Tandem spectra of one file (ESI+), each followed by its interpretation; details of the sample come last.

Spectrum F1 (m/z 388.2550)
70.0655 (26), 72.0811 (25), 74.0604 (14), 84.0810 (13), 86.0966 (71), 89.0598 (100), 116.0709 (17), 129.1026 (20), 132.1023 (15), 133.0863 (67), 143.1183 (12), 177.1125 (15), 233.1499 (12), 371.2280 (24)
Ion formula C16H38NO9+; adduct and structure open. Class: Organooxygen compounds. A better scan would help confirm this. Confidence 0.95. Retention 2.4 min.

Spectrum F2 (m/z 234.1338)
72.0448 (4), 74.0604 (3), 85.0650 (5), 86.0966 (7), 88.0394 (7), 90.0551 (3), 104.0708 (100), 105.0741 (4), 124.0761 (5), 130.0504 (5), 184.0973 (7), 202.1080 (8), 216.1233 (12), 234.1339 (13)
Fragments: 216.1233 C10H18NO4+, 202.1080 C9H16NO4+, 104.0708 C4H10NO2+. [M+H]+ of C10H19NO5; best candidate, uncertain: Methyl pantothenate, COC(=O)CCNC(=O)C(O)C(C)(C)CO. Class: Carboxylic acids and derivatives. Confidence 0.65. Retention 1.9 min.
Candidates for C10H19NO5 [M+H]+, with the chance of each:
Methyl pantothenate, COC(=O)CCNC(=O)C(O)C(C)(C)CO, p=65%
not listed, p=35%

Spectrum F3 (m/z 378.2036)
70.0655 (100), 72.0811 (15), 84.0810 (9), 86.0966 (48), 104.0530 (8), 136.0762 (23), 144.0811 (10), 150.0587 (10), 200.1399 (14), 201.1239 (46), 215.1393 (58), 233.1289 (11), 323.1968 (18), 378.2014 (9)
Peaks explained: 323.1968 C17H27N2O4+, 215.1393 C10H19N2O3+, 201.1239 C9H17N2O3+, 136.0762 C8H10NO+, 86.0966 C5H12N+, 70.0655 C4H8N+. Tentatively Tyr-Pro-Val, CC(C)C(NC(=O)C1CCCN1C(=O)C(N)Cc1ccc(O)cc1)C(=O)O or a related isomer (C19H27N3O5, [M+H]+). Confidence 0.63. Retention 2.2 min.
Candidates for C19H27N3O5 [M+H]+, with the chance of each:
Tyr-Pro-Val, CC(C)C(NC(=O)C1CCCN1C(=O)C(N)Cc1ccc(O)cc1)C(=O)O, p=63%
Pro-Tyr-Val, CC(C)C(NC(=O)C(Cc1ccc(O)cc1)NC(=O)C1CCCN1)C(=O)O, p=3%
not listed, p=34%

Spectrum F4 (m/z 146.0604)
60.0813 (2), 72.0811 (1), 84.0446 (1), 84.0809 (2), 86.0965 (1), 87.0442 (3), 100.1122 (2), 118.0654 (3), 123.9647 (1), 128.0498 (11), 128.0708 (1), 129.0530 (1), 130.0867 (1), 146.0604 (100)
Fragment formulas: 128.0498 C9H6N+, 118.0654 C8H8N+. Ion formula C9H8NO+; adduct and structure open. Possibly formed in the source. Retention 2.4 min.

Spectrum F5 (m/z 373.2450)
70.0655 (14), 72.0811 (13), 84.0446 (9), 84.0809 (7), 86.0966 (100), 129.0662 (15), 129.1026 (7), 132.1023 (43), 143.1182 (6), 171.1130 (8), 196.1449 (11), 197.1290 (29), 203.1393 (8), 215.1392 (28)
Main product ions: 215.1392 C10H19N2O3+, 197.1290 C10H17N2O2+, 132.1023 C6H14NO2+, 86.0966 C5H12N+. Tentatively Gln-Leu-Ile, CCC(C)C(NC(=O)C(CC(C)C)NC(=O)C(N)CCC(N)=O)C(=O)O or a related isomer (C17H32N4O5, [M+H]+). Class: Carboxylic acids and derivatives. Confidence 0.51. Retention 2.4 min.

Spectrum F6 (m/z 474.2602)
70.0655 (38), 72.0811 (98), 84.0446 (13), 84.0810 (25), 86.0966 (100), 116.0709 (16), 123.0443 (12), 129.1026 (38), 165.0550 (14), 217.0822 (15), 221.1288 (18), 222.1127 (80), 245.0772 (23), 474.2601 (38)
Fragments: 222.1127 C12H16NO3+, 86.0966 C5H12N+, 72.0811 C4H10N+, 70.0655 C4H8N+. [M+H]+ of C25H35N3O6; probably Di-dihydrocaffeoyl spermidine, O=C(CCc1ccc(O)c(O)c1)NCCCCNCCCNC(=O)CCc1ccc(O)c(O)c1 or a near isomer. Confidence 0.81. Retention 2.3 min.
Candidates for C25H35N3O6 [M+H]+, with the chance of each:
Di-dihydrocaffeoyl spermidine, O=C(CCc1ccc(O)c(O)c1)NCCCCNCCCNC(=O)CCc1ccc(O)c(O)c1, p=50%
NCCCNCCCCN(C(=O)CCc1ccc(O)c(O)c1)C(=O)CCc1ccc(O)c(O)c1, p=5%
NCCCCN(CCCNC(=O)CCc1ccc(O)c(O)c1)C(=O)CCc1ccc(O)c(O)c1, p=4%
NCCCN(CCCCNC(=O)CCc1ccc(O)c(O)c1)C(=O)CCc1ccc(O)c(O)c1, p=3%
not listed, p=38%

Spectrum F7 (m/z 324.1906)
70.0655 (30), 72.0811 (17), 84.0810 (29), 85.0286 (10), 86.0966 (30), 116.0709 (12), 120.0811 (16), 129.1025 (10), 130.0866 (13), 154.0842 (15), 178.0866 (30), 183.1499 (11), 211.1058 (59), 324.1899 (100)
Likely formula C14H27N3O4 ([M+Na]+, ion C14H27N3NaO4+). A better scan would help confirm this. Confidence 0.82. Retention 2.1 min.
Candidates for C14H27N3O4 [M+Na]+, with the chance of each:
Leu-Ala-Val, CC(C)CC(N)C(=O)NC(C)C(=O)NC(C(=O)O)C(C)C, p=7%
Ile-Ala-Val, CCC(C)C(N)C(=O)NC(C)C(=O)NC(C(=O)O)C(C)C, p=6%
Ala-Leu-Val, CC(C)CC(NC(=O)C(C)N)C(=O)NC(C(=O)O)C(C)C, p=5%
Ala-Ile-Val, CCC(C)C(NC(=O)C(C)N)C(=O)NC(C(=O)O)C(C)C, p=4%
not listed, p=78%

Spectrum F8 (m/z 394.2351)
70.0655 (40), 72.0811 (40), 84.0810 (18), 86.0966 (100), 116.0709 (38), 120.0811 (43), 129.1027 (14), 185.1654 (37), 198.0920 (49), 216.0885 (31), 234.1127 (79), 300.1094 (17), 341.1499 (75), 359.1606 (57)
Tentatively Leu-Val-Tyr, CC(C)CC(N)C(=O)NC(C(=O)NC(Cc1ccc(O)cc1)C(=O)O)C(C)C or a related isomer (C20H31N3O5, [M+H]+). Class: Polypeptides. A better scan would help confirm this. Confidence 0.51. Retention 2.3 min.

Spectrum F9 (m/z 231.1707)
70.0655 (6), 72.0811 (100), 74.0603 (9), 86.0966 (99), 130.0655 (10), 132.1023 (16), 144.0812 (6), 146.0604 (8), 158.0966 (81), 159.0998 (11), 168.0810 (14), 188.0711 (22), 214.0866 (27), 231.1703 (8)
Fragments: 132.1023 C6H14NO2+, 86.0966 C5H12N+, 74.0603 C3H8NO+, 72.0811 C4H10N+, 70.0655 C4H8N+. Likely formula C11H22N2O3 ([M+H]+, ion C11H23N2O3+). Class: Carboxylic acids and derivatives. Confidence 0.96. Retention 2.3 min.
Candidates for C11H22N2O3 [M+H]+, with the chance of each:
Valylleucine, CC(C)CC(NC(=O)C(N)C(C)C)C(=O)O, p=20%
ValylIsoleucine, CCC(C)C(NC(=O)C(N)C(C)C)C(=O)O, p=8%
2-(5-aminopentanoylamino)-4-methylpentanoic acid, CC(C)CC(NC(=O)CCCCN)C(=O)O, p=5%
not listed, p=67%

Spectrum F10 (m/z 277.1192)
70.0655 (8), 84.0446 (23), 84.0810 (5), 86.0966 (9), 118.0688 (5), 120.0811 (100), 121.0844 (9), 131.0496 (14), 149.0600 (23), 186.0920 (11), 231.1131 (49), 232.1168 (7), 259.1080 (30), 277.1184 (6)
Assigned ions: 231.1131 C13H15N2O2+, 120.0811 C8H10N+. Tentatively 3-(5-benzyl-3,6-dioxopiperazin-2-yl)propanoic acid, O=C(O)CCC1NC(=O)C(Cc2ccccc2)NC1=O or a related isomer (C14H16N2O4, [M+H]+). Class: Carboxylic acids and derivatives. Confidence 0.64. Retention 2.2 min.
Candidates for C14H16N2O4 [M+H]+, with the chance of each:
3-(5-benzyl-3,6-dioxopiperazin-2-yl)propanoic acid, O=C(O)CCC1NC(=O)C(Cc2ccccc2)NC1=O, p=64%
not listed, p=36%

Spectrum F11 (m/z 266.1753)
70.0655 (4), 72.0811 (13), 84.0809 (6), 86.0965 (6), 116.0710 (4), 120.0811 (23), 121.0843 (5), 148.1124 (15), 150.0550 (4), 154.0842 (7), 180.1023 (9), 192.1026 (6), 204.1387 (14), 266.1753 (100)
Assigned ions: 204.1387 C13H18NO+, 148.1124 C10H14N+, 120.0811 C8H10N+. Likely formula C15H23NO3 ([M+H]+, ion C15H24NO3+). Confidence 0.75. Retention 2.3 min.

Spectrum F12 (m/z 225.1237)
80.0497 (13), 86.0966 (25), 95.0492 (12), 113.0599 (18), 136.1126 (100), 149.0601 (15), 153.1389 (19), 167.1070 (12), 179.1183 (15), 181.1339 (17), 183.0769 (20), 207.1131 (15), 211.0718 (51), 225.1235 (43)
Main product ions: 136.1126 C9H14N+, 86.0966 C5H12N+. Likely formula C11H16N2O3 ([M+H]+, ion C11H17N2O3+). Confidence 0.87. Retention 2.2 min.
Candidates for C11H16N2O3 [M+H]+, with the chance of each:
NCCCCCn1c(C=O)ccc1C(=O)O (in silico), p=11%
not listed, p=89%

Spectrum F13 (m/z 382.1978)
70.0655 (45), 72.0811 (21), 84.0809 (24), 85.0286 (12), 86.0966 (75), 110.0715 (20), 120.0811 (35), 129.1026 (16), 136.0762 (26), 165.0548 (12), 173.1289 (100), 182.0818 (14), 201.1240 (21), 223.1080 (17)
Main product ions: 173.1289 C8H17N2O2+, 86.0966 C5H12N+. Likely formula C18H27N3O6 ([M+H]+, ion C18H28N3O6+). Confidence 0.97. Retention 2.3 min.
Candidates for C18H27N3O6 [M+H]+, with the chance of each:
Ser-Leu-Tyr, CC(C)CC(NC(=O)C(N)CO)C(=O)NC(Cc1ccc(O)cc1)C(=O)O, p=30%
Ser-Ile-Tyr, CCC(C)C(NC(=O)C(N)CO)C(=O)NC(Cc1ccc(O)cc1)C(=O)O, p=12%
not listed, p=58%

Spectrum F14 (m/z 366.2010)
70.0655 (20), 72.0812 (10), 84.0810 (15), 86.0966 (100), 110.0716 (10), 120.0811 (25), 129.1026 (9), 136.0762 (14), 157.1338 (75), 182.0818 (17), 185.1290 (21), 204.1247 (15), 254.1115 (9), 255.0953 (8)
Tentatively Ala-Ile-Tyr, CCC(C)C(NC(=O)C(C)N)C(=O)NC(Cc1ccc(O)cc1)C(=O)O or a related isomer (C18H27N3O5, [M+H]+). Confidence 0.52. Retention 2.2 min.
Candidates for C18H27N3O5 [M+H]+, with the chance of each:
Ile-Ala-Tyr, CCC(C)C(N)C(=O)NC(C)C(=O)NC(Cc1ccc(O)cc1)C(=O)O, p=17%
Ala-Ile-Tyr, CCC(C)C(NC(=O)C(C)N)C(=O)NC(Cc1ccc(O)cc1)C(=O)O, p=10%
Leu-Ala-Tyr, CC(C)CC(N)C(=O)NC(C)C(=O)NC(Cc1ccc(O)cc1)C(=O)O, p=6%
not listed, p=67%

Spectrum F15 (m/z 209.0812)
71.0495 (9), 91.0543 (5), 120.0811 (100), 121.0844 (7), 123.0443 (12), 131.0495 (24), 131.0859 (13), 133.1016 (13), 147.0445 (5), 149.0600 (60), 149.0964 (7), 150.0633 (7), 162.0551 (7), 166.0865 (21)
Losses from the precursor: C2H4O2 to 149.0600. Small ions: 149.0964 C10H13O+, 133.1016 C10H13+, 131.0859 C10H11+, 123.0443 C7H7O2+, 71.0495 C4H7O+. Retention 2.4 min.

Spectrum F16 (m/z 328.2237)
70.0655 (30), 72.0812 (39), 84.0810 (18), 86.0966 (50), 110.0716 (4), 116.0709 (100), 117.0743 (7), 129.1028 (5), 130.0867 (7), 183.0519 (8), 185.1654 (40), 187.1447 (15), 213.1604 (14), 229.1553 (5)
Fragments: 185.1654 C10H21N2O+, 116.0709 C5H10NO2+, 86.0966 C5H12N+, 84.0810 C5H10N+, 72.0812 C4H10N+, 70.0655 C4H8N+. Tentatively Leu-Val-Pro, CC(C)CC(N)C(=O)NC(C(=O)N1CCCC1C(=O)O)C(C)C or a related isomer (C16H29N3O4, [M+H]+). Class: Carboxylic acids and derivatives. Confidence 0.52. Retention 2.1 min.
Candidates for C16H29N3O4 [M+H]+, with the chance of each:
Ile-Val-Pro, CCC(C)C(N)C(=O)NC(C(=O)N1CCCC1C(=O)O)C(C)C, p=10%
Val-Ile-Pro, CCC(C)C(NC(=O)C(N)C(C)C)C(=O)N1CCCC1C(=O)O, p=8%
Leu-Val-Pro, CC(C)CC(N)C(=O)NC(C(=O)N1CCCC1C(=O)O)C(C)C, p=6%
Val-Leu-Pro, CC(C)CC(NC(=O)C(N)C(C)C)C(=O)N1CCCC1C(=O)O, p=4%
not listed, p=72%

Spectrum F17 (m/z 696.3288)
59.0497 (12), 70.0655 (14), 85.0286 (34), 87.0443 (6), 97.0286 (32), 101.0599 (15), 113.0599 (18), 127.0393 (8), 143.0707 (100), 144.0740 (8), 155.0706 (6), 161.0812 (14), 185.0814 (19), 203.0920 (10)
Tentative composition C27H54NO19+. Confidence 0.67. Retention 2.1 min.

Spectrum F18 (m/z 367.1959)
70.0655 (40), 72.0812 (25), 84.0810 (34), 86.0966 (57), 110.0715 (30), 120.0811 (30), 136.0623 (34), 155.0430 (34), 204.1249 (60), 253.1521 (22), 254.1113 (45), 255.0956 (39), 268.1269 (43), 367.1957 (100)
Fragment formulas: 254.1113 C9H17N3NaO4+, 86.0966 C5H12N+. Tentative composition C15H28N4NaO5+. Confidence 0.74. Retention 2.1 min.

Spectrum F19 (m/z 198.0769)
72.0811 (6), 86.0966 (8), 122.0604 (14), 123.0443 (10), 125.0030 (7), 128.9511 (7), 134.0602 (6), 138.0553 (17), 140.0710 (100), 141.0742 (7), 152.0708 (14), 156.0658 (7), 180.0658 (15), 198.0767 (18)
Fragment formulas: 180.0658 C9H10NO3+, 152.0708 C8H10NO2+, 140.0710 C7H10NO2+, 138.0553 C7H8NO2+, 123.0443 C7H7O2+, 122.0604 C7H8NO+. Likely formula C9H11NO4 ([M+H]+, ion C9H12NO4+). Confidence 0.83. Retention 2.0 min.

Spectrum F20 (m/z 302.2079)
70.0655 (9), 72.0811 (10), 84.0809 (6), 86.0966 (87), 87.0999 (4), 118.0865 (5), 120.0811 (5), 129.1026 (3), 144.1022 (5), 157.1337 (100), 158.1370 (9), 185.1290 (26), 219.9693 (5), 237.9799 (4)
Fragment formulas: 185.1290 C9H17N2O2+, 157.1337 C8H17N2O+, 86.0966 C5H12N+. Tentatively Ala-Ile-Val, CCC(C)C(NC(=O)C(C)N)C(=O)NC(C(=O)O)C(C)C or a related isomer (C14H27N3O4, [M+H]+). Confidence 0.56. Retention 2.0 min.
Candidates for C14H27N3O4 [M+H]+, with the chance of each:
Ala-Ile-Val, CCC(C)C(NC(=O)C(C)N)C(=O)NC(C(=O)O)C(C)C, p=56%
Ala-Leu-Val, CC(C)CC(NC(=O)C(C)N)C(=O)NC(C(=O)O)C(C)C, p=6%
not listed, p=38%

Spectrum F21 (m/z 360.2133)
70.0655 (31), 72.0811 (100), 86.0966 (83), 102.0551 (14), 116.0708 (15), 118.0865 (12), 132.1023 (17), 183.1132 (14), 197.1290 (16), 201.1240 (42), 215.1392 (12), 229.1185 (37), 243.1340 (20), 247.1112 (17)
Main product ions: 201.1240 C9H17N2O3+, 86.0966 C5H12N+, 72.0811 C4H10N+. Likely formula C16H29N3O6 ([M+H]+, ion C16H30N3O6+). Confidence 0.99. Retention 2.3 min.
Candidates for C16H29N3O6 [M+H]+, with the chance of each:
Val-Glu-Ile, CCC(C)C(NC(=O)C(CCC(=O)O)NC(=O)C(N)C(C)C)C(=O)O, p=7%
Glu-Val-Ile, CCC(C)C(NC(=O)C(NC(=O)C(N)CCC(=O)O)C(C)C)C(=O)O, p=3%
not listed, p=90%

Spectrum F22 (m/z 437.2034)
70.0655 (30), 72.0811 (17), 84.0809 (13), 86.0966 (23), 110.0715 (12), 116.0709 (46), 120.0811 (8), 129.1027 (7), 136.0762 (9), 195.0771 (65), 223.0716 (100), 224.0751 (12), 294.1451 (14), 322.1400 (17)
Fragments: 223.0716 C10H11N2O4+, 195.0771 C9H11N2O3+, 116.0709 C5H10NO2+, 86.0966 C5H12N+, 72.0811 C4H10N+, 70.0655 C4H8N+. Tentative composition C20H29N4O7+. Confidence 0.58. Retention 2.1 min.

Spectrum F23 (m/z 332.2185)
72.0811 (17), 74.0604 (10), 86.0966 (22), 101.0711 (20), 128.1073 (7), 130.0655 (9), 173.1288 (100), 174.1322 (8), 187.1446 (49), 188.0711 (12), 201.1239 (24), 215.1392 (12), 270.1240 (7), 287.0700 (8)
Fragment formulas: 201.1239 C9H17N2O3+, 187.1446 C9H19N2O2+, 173.1288 C8H17N2O2+. Likely formula C15H29N3O5 ([M+H]+, ion C15H30N3O5+). Confidence 0.96. Retention 2.1 min.
Candidates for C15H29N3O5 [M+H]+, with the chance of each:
Thr-Val-Leu, CC(C)CC(NC(=O)C(NC(=O)C(N)C(C)O)C(C)C)C(=O)O, p=20%
Thr-Val-Ile, CCC(C)C(NC(=O)C(NC(=O)C(N)C(C)O)C(C)C)C(=O)O, p=14%
not listed, p=66%

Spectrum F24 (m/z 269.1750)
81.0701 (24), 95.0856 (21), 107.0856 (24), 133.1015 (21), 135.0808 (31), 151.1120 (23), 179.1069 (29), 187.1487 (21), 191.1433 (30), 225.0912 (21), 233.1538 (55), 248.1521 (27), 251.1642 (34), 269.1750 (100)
Losses from the precursor: H2O to 251.1642, 2 H2O to 233.1538. Small ions: 151.1120 C10H15O+, 135.0808 C9H11O+, 133.1015 C10H13+, 107.0856 C8H11+, 81.0701 C6H9+. Retention 2.3 min.

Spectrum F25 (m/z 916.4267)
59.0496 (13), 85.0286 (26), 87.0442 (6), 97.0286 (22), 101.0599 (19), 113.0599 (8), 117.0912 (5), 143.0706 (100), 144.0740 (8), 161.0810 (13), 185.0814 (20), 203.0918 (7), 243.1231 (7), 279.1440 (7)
Small ions: 143.0706 C7H11O3+, 101.0599 C5H9O2+, 97.0286 C5H5O2+, 85.0286 C4H5O2+, 59.0496 C3H7O+. Retention 2.1 min.

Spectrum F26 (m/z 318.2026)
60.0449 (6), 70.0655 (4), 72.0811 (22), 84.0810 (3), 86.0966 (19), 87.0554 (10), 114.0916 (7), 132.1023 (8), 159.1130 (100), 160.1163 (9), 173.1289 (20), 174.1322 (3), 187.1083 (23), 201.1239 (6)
Tentatively Ser-Val-Leu, CC(C)CC(NC(=O)C(NC(=O)C(N)CO)C(C)C)C(=O)O or a related isomer (C14H27N3O5, [M+H]+). Class: Carboxylic acids and derivatives. Confidence 0.52. Retention 1.9 min.
Candidates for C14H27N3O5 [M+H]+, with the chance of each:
Ser-Val-Ile, CCC(C)C(NC(=O)C(NC(=O)C(N)CO)C(C)C)C(=O)O, p=20%
Ser-Val-Leu, CC(C)CC(NC(=O)C(NC(=O)C(N)CO)C(C)C)C(=O)O, p=15%
Ser-Leu-Val, CC(C)CC(NC(=O)C(N)CO)C(=O)NC(C(=O)O)C(C)C, p=7%
not listed, p=58%

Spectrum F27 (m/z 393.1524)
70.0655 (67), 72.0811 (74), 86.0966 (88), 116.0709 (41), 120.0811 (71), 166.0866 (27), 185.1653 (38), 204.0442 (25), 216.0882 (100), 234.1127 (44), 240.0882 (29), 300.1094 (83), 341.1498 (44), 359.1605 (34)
Assigned ions: 216.0882 C10H10N5O+, 86.0966 C5H12N+. Tentative composition C16H21N6O6+. Confidence 0.61. Retention 2.4 min.
Candidates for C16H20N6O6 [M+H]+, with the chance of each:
COC(=O)NC(C(=O)OC)C(O)Cc1c(C)nc2n(C)c3nc[nH]c3c(=O)n12, p=52%
not listed, p=48%

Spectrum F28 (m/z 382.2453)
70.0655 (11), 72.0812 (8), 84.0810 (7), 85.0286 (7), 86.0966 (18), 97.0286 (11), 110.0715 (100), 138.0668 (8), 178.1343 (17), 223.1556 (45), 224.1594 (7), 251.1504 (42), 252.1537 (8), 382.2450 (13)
Main product ions: 251.1504 C12H19N4O2+, 223.1556 C11H19N4O+, 110.0715 C5H8N3+. Tentatively CCC(C)C(NC(=O)C(NC(=O)C(N)Cc1cnc[nH]1)C(C)CC)C(=O)O or a related isomer (C18H31N5O4, [M+H]+). Class: Polypeptides. Confidence 0.52. Retention 2.0 min.
Candidates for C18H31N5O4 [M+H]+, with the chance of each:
CC(C)CC(NC(=O)C(CC(C)C)NC(=O)C(N)Cc1cnc[nH]1)C(=O)O, p=16%
CCC(C)C(NC(=O)C(CC(C)C)NC(=O)C(N)Cc1cnc[nH]1)C(=O)O, p=8%
CCC(C)C(NC(=O)C(NC(=O)C(N)Cc1cnc[nH]1)C(C)CC)C(=O)O, p=8%
CCC(C)C(NC(=O)C(N)Cc1cnc[nH]1)C(=O)NC(CC(C)C)C(=O)O, p=6%
not listed, p=62%

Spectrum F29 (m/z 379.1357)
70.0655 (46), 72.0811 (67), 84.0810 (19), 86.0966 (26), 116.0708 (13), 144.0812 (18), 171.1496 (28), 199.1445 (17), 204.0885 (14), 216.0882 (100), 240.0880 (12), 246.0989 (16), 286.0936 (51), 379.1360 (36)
Formula candidates: C15H27N2O5S2+ (97% of fragment height). Top candidate: [M+H]+ of C15H26N2O5S2. If C15H27N2O5S2+: fragment formulas: 286.0936 C13H20NO2S2+, 216.0882 C10H18NS2+, 72.0811 C4H10N+. Retention 2.0 min.

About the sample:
Organism or sample type: Homo sapiens
Mass spectrometer: Q Exactive
Preparation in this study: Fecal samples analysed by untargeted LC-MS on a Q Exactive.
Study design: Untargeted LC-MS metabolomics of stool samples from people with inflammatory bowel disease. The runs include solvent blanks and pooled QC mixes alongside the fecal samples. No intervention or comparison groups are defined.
Material: feces
Clinical group: inflammatory bowel disease
Data set: IBD Stool Samples Metabolomics
Keywords: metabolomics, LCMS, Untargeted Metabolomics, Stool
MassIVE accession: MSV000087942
